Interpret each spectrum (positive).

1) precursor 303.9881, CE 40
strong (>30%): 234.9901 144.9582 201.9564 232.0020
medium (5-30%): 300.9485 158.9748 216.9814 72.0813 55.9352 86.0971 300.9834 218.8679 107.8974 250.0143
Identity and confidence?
Small ions: 86.0971 C5H12N+, 72.0813 C4H10N+. Often a marker: 86.0971 (leucine or isoleucine immonium); isomers are possible. The spectrum may be mixed. tR 3.5 min.

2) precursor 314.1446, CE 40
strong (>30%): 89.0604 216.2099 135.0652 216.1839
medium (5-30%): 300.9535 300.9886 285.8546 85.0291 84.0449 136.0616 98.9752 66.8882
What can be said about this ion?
Small ions: 89.0604 C4H9O2+, 85.0291 C4H5O2+, 84.0449 C4H6NO+. Often a marker: 89.0604 (polyethylene glycol unit), 84.0449 (glutamate or glutamine fragment); isomers are possible. tR 3.6 min.

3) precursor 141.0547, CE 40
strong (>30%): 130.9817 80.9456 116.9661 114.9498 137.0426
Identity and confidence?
Ion formula probably C7H9O3+. Much of the strong signal is not assigned to this ion. The spectrum may be mixed. tR 3.6 min.

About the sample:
Species: Triticum aestivum
Acquired on: Thermo Q Exactive HF-X Orbitrap
Run details: material: grain; strain: Zhoumai 22; extract: 80% methanol; method: positive polarity, C18; chromatography: Reversed phase; Thermo Hypersil GOLD C18 (100 x 2.1mm, 1.9um); cultivar: ZM22
Project: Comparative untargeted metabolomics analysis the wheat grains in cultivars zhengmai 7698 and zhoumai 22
